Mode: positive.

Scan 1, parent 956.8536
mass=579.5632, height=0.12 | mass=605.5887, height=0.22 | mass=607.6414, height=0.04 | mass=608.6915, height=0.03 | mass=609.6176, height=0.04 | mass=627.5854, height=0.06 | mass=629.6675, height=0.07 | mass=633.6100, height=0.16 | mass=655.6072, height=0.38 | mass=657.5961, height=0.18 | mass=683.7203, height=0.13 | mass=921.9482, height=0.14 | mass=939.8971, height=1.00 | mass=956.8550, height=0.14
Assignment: Best ion formula, uncertain: C61H114NO6+. This scan alone may not settle the call. tR 70.9 min.

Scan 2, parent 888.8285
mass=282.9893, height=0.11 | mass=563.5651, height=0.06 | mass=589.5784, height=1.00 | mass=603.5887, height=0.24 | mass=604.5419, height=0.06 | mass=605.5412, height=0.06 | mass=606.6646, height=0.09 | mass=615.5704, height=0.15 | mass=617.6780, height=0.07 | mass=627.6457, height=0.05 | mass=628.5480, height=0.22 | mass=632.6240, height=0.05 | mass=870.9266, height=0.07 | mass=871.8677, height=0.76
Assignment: Best ion formula, uncertain: C57H110NO5+. This scan alone may not settle the call. tR 70.9 min.

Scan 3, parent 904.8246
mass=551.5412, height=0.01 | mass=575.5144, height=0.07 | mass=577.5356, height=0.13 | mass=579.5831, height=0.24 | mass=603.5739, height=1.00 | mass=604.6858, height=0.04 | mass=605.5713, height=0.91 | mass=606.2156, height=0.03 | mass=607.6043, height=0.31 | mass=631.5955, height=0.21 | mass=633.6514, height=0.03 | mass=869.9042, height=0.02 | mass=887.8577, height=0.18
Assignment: Ion formula C57H110NO6+; adduct and structure open. This scan alone may not settle the call. tR 71.0 min.

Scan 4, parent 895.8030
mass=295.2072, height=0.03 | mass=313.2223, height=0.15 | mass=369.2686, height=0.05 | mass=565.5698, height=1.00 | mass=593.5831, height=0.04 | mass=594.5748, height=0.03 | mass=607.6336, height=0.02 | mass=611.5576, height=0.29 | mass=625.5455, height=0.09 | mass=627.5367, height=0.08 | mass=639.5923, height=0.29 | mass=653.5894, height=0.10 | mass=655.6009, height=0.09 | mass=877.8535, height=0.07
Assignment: Ion formula C59H107O5+; adduct and structure open. This scan alone may not settle the call. tR 71.0 min.

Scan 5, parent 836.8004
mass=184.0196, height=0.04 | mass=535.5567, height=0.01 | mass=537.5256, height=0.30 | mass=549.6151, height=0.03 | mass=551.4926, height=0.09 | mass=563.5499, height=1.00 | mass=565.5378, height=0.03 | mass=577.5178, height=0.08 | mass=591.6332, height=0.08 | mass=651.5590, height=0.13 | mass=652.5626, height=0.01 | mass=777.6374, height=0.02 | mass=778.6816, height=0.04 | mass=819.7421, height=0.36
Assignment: Best ion formula, uncertain: C53H106NO5+. tR 71.1 min.

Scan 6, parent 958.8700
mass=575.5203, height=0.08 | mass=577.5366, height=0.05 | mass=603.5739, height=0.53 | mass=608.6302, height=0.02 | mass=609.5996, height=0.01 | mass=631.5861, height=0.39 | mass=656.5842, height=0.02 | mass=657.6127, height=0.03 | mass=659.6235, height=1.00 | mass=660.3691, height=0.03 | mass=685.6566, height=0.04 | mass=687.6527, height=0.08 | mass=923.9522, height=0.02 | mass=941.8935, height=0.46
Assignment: Ion formula C61H116NO6+; adduct and structure open. This scan alone may not settle the call. tR 71.1 min.

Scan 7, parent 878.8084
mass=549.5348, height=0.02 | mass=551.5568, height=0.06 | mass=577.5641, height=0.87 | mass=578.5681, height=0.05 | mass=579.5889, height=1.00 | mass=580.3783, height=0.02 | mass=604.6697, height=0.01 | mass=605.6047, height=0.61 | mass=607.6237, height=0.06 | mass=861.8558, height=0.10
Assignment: Ion formula C55H108NO6+; adduct and structure open. This scan alone may not settle the call. tR 71.2 min.

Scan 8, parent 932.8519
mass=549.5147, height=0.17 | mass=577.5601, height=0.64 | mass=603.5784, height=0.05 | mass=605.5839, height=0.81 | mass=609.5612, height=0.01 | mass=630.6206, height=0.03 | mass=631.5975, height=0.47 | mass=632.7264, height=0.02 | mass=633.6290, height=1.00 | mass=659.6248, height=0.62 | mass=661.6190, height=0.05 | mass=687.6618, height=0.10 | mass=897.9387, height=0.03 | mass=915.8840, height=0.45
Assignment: Ion formula C59H114NO6+; adduct and structure open. This scan alone may not settle the call. tR 71.2 min.

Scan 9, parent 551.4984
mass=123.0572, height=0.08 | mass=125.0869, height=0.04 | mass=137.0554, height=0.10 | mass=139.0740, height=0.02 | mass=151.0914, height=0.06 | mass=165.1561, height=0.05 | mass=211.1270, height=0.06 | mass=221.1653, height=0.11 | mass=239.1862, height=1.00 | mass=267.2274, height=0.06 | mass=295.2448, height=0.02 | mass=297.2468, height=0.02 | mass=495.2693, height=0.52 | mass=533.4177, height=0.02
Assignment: Ion formula C35H67O4+; adduct and structure open. This scan alone may not settle the call. tR 71.3 min.

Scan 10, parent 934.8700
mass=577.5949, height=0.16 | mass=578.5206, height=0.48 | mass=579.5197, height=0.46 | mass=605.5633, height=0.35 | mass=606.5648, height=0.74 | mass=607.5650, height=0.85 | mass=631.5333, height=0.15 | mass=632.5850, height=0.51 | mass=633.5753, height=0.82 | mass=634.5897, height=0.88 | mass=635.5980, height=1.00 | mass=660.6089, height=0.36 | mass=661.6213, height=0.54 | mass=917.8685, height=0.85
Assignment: Ion formula C59H116NO6+; adduct and structure open. tR 71.3 min.

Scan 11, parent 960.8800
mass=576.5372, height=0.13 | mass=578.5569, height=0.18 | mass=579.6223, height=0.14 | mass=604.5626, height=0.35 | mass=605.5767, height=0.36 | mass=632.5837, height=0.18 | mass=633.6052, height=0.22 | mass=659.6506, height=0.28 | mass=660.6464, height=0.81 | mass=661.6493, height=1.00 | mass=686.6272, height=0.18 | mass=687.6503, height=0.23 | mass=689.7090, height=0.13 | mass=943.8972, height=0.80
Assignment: Best ion formula, uncertain: C61H116NO6+. The selected precursor is its M+2 isotope peak. tR 71.4 min.

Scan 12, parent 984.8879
mass=601.5010, height=0.34 [C38H67NO4+•] | mass=603.5607, height=0.21 | mass=629.5842, height=0.09 [C42H77O3+] | mass=631.5776, height=0.06 | mass=657.5831, height=0.10 | mass=659.7168, height=0.07 | mass=662.6061, height=0.06 | mass=663.6102, height=0.07 | mass=683.6247, height=0.08 | mass=685.6292, height=0.82 [C42H85O6+] | mass=687.6431, height=0.27 [C42H87O6+] | mass=711.6083, height=0.09 | mass=949.8777, height=0.11 [C63H115NO4+•] | mass=967.8836, height=1.00 [C63H117NO5+•]
Assignment: Best ion formula, uncertain: C63H118NO6+. tR 71.4 min.

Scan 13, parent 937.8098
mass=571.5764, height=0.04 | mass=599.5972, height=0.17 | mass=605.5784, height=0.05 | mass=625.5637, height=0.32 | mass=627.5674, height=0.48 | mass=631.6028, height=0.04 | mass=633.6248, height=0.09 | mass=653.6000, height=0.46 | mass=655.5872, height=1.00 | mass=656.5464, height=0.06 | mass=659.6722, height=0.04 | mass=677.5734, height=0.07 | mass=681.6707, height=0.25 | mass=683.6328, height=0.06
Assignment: Best ion formula, uncertain: C59H110NaO6+. This scan alone may not settle the call. tR 71.6 min.

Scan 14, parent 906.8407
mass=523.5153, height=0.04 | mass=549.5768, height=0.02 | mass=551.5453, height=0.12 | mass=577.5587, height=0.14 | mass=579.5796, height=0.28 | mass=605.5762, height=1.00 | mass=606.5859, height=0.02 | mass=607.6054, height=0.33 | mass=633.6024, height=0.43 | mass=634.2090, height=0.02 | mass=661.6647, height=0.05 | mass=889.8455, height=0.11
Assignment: Best ion formula, uncertain: C57H112NO6+. This scan alone may not settle the call. tR 71.6 min.

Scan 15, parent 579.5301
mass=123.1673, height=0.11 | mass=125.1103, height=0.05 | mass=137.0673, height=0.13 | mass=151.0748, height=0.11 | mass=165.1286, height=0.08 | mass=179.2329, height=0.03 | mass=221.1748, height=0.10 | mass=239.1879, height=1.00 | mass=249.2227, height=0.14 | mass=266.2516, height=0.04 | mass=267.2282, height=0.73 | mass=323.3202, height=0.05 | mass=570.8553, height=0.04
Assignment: Ion formula C37H71O4+; adduct and structure open. This scan alone may not settle the call. tR 71.7 min.

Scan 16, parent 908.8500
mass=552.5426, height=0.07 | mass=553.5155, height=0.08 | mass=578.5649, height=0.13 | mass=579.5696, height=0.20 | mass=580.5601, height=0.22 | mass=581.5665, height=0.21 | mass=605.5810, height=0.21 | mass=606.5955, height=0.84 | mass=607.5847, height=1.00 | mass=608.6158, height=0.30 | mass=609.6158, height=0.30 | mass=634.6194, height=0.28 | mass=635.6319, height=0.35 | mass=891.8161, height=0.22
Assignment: Best ion formula, uncertain: C57H112NO6+. The selected precursor is its M+2 isotope peak. tR 71.7 min.

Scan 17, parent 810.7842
mass=184.0188, height=0.59 | mass=523.5078, height=0.11 | mass=537.5448, height=1.00 | mass=551.6036, height=0.25 | mass=565.5643, height=0.12 | mass=625.5986, height=0.07 | mass=627.6251, height=0.11 [C40H83O4+] | mass=630.6605, height=0.74 | mass=631.7293, height=0.12 | mass=632.7734, height=0.07 | mass=648.6584, height=0.28 [C43H86NO2+] | mass=751.5796, height=0.46 | mass=752.5936, height=0.21 | mass=793.8080, height=0.16
Assignment: Best ion formula, uncertain: C51H104NO5+. tR 71.8 min.

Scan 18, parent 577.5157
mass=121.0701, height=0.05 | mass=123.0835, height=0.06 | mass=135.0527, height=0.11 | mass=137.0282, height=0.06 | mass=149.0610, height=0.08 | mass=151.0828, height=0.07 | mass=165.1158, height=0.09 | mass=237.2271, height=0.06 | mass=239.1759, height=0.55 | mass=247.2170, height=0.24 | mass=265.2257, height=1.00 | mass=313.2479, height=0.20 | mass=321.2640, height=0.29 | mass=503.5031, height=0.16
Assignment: Ion formula C37H69O4+; adduct and structure open. This scan alone may not settle the call. tR 71.8 min.

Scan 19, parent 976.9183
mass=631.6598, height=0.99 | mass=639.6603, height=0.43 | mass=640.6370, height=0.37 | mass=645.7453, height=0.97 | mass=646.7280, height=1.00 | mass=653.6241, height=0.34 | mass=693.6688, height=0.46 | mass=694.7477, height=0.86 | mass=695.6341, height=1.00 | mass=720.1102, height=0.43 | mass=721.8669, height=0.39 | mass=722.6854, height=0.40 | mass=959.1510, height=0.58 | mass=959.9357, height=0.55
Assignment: Best ion formula, uncertain: C62H122NO6+. tR 71.9 min.

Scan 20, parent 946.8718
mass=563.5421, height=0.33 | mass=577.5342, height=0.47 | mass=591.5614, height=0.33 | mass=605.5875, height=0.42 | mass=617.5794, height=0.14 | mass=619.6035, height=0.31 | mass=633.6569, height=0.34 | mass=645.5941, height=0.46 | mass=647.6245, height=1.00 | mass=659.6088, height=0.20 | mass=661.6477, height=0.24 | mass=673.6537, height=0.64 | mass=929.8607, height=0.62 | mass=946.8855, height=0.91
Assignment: Best ion formula, uncertain: C60H116NO6+. tR 72.0 min.

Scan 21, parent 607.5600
mass=95.0849, height=0.97 [C7H11+] | mass=96.0881, height=0.09 | mass=97.1005, height=0.48 [C7H13+] | mass=109.1004, height=0.70 [C8H13+] | mass=110.1037, height=0.06 | mass=111.1159, height=0.25 [C8H15+] | mass=121.1002, height=0.10 [C9H13+] | mass=123.1159, height=0.41 [C9H15+] | mass=135.1157, height=0.11 [C10H15+] | mass=137.1313, height=0.19 [C10H17+] | mass=151.1469, height=0.08 [C11H19+] | mass=267.2667, height=0.11 [C18H35O+] | mass=495.2620, height=0.09 | mass=607.5593, height=1.00 [C39H75O4+ precursor]
Assignment: Ion formula C39H75O4+; adduct and structure open. tR 72.0 min.

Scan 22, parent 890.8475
mass=563.5373, height=0.25 [C37H71O3+] | mass=577.5386, height=0.15 | mass=589.6226, height=0.13 [C41H81O+] | mass=591.5889, height=1.00 | mass=603.6151, height=0.14 | mass=605.5441, height=0.13 [C39H73O4+] | mass=606.6288, height=0.05 | mass=608.6351, height=0.05 | mass=617.5746, height=0.42 | mass=619.6946, height=0.06 | mass=631.6644, height=0.03 | mass=645.7083, height=0.05 | mass=873.0159, height=0.06 | mass=873.8553, height=0.52
Assignment: Best ion formula, uncertain: C57H112NO5+. tR 72.1 min.

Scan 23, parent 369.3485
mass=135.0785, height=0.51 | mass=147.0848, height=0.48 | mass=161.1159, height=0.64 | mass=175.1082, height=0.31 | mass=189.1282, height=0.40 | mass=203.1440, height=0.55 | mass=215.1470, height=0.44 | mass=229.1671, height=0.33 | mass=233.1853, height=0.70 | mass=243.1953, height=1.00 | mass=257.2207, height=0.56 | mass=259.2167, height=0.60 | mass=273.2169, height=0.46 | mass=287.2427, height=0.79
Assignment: Ion formula C27H45+; adduct and structure open. This scan alone may not settle the call. Much of the strong signal is not assigned to this ion. tR 72.1 min.

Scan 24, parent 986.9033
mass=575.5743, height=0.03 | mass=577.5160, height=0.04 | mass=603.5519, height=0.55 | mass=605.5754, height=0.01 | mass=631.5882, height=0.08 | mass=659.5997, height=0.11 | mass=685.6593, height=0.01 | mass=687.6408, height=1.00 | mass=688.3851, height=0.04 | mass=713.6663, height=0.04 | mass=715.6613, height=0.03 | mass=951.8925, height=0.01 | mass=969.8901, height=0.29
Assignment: Best ion formula, uncertain: C63H120NO6+. tR 72.2 min.

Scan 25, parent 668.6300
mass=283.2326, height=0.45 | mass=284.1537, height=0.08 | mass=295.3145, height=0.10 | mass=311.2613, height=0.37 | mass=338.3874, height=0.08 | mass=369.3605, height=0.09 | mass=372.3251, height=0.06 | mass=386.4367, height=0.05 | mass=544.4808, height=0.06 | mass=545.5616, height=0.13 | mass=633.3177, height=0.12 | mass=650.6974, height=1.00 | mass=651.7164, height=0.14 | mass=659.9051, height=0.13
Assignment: Best ion formula, uncertain: C45H82NO2+. This scan alone may not settle the call. Much of the strong signal is not assigned to this ion. tR 72.3 min.

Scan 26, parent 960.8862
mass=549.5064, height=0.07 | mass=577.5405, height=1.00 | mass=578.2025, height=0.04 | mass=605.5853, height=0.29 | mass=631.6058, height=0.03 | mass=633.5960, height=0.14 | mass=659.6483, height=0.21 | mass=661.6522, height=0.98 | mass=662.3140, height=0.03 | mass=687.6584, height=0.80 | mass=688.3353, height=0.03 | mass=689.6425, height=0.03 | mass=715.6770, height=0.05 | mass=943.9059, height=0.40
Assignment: Best ion formula, uncertain: C61H118NO6+. tR 72.4 min.

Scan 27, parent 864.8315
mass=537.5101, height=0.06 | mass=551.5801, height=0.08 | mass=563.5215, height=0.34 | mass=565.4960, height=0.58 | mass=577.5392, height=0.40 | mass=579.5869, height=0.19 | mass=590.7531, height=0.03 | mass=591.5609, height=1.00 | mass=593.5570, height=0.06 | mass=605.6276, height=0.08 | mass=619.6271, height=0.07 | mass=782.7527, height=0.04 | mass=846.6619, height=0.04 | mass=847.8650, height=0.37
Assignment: Best ion formula, uncertain: C55H110NO5+. tR 72.4 min.

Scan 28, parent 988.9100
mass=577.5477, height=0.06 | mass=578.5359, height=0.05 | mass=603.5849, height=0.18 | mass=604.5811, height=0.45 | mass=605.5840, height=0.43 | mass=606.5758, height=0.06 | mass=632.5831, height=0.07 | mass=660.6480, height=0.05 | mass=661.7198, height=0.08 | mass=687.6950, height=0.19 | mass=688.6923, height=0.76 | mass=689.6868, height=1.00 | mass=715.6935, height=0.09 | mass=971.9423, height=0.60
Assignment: Best ion formula, uncertain: C63H120NO6+. The selected precursor is its M+2 isotope peak. tR 72.4 min.

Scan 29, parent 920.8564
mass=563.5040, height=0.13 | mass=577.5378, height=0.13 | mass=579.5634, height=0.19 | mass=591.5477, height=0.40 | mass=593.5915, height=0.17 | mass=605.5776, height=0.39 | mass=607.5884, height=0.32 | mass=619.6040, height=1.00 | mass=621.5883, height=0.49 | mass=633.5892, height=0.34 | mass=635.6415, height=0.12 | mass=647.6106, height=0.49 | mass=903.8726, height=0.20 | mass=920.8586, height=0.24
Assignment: Best ion formula, uncertain: C58H114NO6+. tR 72.4 min.

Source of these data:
Sample origin: Homo sapiens
Mass spectrometer: LTQ Orbitrap Velos
Preparation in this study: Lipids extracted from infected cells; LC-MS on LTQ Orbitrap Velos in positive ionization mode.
Sample metadata: treatment: icSARS-CoV delta ORF6 mutant infection; material: cells; strain: 2B4; time: 0 h post-infection; method: lipidomics, positive ionization, LTQ Orbitrap Velos; dose: MOI 5
Study: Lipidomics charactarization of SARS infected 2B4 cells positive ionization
